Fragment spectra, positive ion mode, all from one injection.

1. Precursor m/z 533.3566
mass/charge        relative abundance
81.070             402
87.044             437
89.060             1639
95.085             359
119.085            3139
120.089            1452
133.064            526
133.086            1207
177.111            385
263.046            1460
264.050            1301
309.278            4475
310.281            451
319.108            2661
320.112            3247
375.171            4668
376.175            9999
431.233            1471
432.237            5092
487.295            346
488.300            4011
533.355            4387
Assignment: Precursor loses C2H7N to 488.300. Best ion formula, uncertain: C30H49N2O6+. Another ion of the same compound would help confirm this. RT = 390 s

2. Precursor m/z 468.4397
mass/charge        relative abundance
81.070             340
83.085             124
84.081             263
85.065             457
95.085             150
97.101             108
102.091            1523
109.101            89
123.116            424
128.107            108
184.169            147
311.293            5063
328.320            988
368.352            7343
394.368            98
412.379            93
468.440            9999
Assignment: [M+H]+ of C29H57NO3; probably CCCCCCCCCCCCCCCCCC(=O)OCCN1C(C)(C)CC(O)CC1(C)C or a near isomer. RT = 391 s.
Structure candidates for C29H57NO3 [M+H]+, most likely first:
0.71 CCCCCCCCCCCCCCCCCC(=O)OCCN1C(C)(C)CC(O)CC1(C)C
0.29 none of these

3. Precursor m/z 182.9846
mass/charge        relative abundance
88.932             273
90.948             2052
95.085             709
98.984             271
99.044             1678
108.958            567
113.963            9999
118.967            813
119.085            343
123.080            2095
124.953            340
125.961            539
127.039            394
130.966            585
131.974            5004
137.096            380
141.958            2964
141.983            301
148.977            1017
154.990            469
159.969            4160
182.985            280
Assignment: Reads as inorganic or metal-containing ion. RT = 393 s

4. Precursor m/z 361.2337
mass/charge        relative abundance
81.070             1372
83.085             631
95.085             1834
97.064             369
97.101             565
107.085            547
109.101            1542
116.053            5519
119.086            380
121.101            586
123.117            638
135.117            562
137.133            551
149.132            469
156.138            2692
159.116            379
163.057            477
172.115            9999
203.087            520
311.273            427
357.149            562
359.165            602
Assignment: Best ion formula, uncertain: C18H37N2OS2+. RT = 395 s.
Structure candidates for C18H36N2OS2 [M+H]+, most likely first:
0.14 CCCCN(CCCC)C(=S)OC(=S)N(CCCC)CCCC (in silico)
0.86 none of these

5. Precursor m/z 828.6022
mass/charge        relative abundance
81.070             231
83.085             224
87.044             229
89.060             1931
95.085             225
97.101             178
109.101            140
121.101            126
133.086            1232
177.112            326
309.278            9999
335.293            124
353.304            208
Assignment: Tentatively CCCCCCCCC=CCCCCCCCC(=O)OCCOCCOCCOCCOCCOCCOCCOCCOCCOCCOCCOCCO or a related isomer (C42H82O14, [M+NH4]+). RT = 399 s.
Structure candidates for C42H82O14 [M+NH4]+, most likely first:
0.68 CCCCCCCCC=CCCCCCCCC(=O)OCCOCCOCCOCCOCCOCCOCCOCCOCCOCCOCCOCCO
0.32 none of these

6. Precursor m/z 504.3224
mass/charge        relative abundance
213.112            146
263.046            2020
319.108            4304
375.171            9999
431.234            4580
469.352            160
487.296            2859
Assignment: Precursor loses NH3 to 487.296. Tentatively CC(C)(C)c1cc2c(c(C(C)(C)C)c1)OP(=O)(O)Oc1c(cc(C(C)(C)C)cc1C(C)(C)C)C2 (C29H43O4P, [M+NH4]+). RT = 401 s.
Structure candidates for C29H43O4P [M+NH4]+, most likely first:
0.63 CC(C)(C)c1cc2c(c(C(C)(C)C)c1)OP(=O)(O)Oc1c(cc(C(C)(C)C)cc1C(C)(C)C)C2
0.37 none of these

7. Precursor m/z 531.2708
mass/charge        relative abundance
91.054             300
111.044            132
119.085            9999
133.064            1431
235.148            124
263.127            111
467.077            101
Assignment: Best ion formula, uncertain: C31H40NaO6+. Another ion of the same compound would help confirm this. RT = 401 s

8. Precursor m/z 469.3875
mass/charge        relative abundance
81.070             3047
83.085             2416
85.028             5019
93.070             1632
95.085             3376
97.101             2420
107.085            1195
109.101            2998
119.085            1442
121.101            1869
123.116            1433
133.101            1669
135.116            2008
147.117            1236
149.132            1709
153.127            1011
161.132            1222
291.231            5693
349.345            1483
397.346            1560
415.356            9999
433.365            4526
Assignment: Precursor loses 2 H2O to 433.365, 3 H2O to 415.356. Best ion formula, uncertain: C28H53O5+. RT = 402 s

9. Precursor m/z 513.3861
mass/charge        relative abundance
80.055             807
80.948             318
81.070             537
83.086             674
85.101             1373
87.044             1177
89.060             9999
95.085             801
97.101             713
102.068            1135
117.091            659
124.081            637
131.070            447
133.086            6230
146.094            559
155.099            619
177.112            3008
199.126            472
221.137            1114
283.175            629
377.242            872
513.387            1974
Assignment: Low-mass fragments fit 133.086 C6H13O3+, 97.101 C7H13+, 95.085 C7H11+, 89.060 C4H9O2+, 87.044 C4H7O2+, 85.101 C6H13+, 83.086 C6H11+, 81.070 C6H9+. Commonly read as 133.086 (polyethylene glycol unit), 89.060 (polyethylene glycol unit), though other structures fit. No confident formula. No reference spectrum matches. RT = 405 s

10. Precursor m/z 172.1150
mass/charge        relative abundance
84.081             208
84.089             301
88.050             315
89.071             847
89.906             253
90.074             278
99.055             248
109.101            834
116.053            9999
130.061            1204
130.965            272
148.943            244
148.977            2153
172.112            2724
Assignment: Precursor loses C4H8 to 116.053. Ion C9H18NS+, likely [M+H]+ of C9H17NS; structure open. RT = 409 s.
Structure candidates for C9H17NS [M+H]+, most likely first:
0.09 CC1=NC(CC(C)C)SC1C
0.03 CCC(C)CCCCN=C=S (in silico)
0.88 none of these

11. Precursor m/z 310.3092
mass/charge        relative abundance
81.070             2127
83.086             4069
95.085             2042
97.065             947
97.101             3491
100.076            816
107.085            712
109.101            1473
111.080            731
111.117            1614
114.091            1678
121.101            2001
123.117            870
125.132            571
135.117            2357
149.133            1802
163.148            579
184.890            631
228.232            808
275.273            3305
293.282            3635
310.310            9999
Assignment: Precursor loses H2O + NH3 to 275.273. Ion C20H40NO+, likely [M+H]+ of C20H39NO; structure open. RT = 413 s

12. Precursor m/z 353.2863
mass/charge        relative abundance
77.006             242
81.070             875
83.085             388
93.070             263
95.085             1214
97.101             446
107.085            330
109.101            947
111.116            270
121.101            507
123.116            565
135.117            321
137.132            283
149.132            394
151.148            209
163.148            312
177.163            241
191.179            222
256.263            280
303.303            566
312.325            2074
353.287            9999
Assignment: Low-mass fragments fit 149.132 C11H17+, 123.116 C9H15+, 121.101 C9H13+, 109.101 C8H13+, 97.101 C7H13+, 95.085 C7H11+, 83.085 C6H11+, 81.070 C6H9+. No confident formula. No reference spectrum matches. RT = 419 s

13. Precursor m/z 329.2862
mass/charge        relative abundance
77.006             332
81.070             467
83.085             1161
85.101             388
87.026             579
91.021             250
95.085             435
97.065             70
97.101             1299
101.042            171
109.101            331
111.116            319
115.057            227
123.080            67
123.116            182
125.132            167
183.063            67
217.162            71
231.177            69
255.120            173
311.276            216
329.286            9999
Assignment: Precursor loses H2O to 311.276. Ion C20H41OS+, likely [M+H]+ of C20H40OS; structure open. RT = 419 s

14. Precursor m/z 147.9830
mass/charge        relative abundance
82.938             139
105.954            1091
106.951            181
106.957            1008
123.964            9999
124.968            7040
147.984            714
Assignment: Reads as inorganic or metal-containing ion. RT = 420 s

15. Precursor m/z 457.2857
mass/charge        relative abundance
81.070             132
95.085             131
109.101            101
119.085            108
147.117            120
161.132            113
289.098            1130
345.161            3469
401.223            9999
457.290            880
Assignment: Precursor loses C4H8 to 401.223. Ion C28H42O3P+, likely [M+H]+ of C28H41O3P; structure open. RT = 421 s.
Structure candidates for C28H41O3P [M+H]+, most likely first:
0.27 CC(C)(C)c1cc(C(C)(C)C)c2op(O)oc3c(C(C)(C)C)cc(C(C)(C)C)cc3c2c1
0.73 none of these

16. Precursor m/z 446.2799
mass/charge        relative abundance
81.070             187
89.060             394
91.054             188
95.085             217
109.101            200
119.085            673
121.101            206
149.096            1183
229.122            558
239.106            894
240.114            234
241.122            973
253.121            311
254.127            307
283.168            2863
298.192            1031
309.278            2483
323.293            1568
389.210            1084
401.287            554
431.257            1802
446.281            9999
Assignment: Tentatively Strepthonium A, CC(C)(C)CC(C)(C)c1ccc(OCCOCC[N+](C)(C)Cc2ccccc2)c(Cl)c1 (C27H41ClNO2, [M]+). This scan alone may not settle the call. RT = 421 s.
Structure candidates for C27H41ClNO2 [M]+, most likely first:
0.50 Strepthonium A, CC(C)(C)CC(C)(C)c1ccc(OCCOCC[N+](C)(C)Cc2ccccc2)c(Cl)c1
0.50 none of these

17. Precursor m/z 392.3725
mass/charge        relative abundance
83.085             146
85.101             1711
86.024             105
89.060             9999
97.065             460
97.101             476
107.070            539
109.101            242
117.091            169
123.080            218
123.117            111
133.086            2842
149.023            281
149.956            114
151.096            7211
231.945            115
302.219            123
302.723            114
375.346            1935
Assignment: Precursor loses NH3 to 375.346. [M+NH4]+ of C22H46O4; probably 2-[2-(2-hexadecoxyethoxy)ethoxy]ethanol, CCCCCCCCCCCCCCCCOCCOCCOCCO or a near isomer. RT = 423 s.
Structure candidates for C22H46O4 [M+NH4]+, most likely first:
0.71 2-[2-(2-hexadecoxyethoxy)ethoxy]ethanol, CCCCCCCCCCCCCCCCOCCOCCOCCO
0.29 none of these

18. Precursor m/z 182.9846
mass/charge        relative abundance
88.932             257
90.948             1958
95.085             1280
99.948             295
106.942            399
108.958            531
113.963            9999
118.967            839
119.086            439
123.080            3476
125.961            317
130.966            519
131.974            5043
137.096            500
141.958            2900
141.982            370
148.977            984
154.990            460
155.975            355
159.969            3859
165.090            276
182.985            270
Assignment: Reads as inorganic or metal-containing ion. RT = 424 s

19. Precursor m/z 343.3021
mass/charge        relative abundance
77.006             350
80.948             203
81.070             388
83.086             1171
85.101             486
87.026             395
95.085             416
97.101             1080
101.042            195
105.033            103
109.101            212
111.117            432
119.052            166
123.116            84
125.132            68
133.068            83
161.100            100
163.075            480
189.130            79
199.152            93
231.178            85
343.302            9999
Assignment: Low-mass fragments fit 123.116 C9H15+, 111.117 C8H15+, 109.101 C8H13+, 97.101 C7H13+, 95.085 C7H11+, 85.101 C6H13+, 83.086 C6H11+, 81.070 C6H9+. Ranked ion formulas (unconfirmed): C21H43OS+ (score 0.41, explains 89%). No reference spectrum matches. RT = 427 s

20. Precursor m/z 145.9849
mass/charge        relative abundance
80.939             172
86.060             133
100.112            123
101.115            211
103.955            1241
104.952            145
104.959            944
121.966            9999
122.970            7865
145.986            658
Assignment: Reads as inorganic or metal-containing ion. RT = 427 s

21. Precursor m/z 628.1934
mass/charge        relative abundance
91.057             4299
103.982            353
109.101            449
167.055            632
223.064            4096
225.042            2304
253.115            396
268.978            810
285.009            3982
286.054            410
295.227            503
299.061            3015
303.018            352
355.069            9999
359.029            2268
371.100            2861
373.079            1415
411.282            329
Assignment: Reads as siloxane background ion. RT = 430 s

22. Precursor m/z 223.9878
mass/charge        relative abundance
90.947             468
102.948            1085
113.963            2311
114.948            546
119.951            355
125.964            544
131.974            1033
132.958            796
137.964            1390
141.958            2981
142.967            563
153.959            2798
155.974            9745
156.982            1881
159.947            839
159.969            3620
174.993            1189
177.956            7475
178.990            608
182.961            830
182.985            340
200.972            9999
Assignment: Reads as inorganic or metal-containing ion. RT = 430 s

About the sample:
Sample origin: Homo sapiens
Mass spectrometer: Q Exactive
Run details: clinical group: no disease reported; material: tooth powder; extract: methanol-water (1:1); method: C18 reverse phase, ESI positive, Q Exactive
Project: phase2 1000 teeth
MassIVE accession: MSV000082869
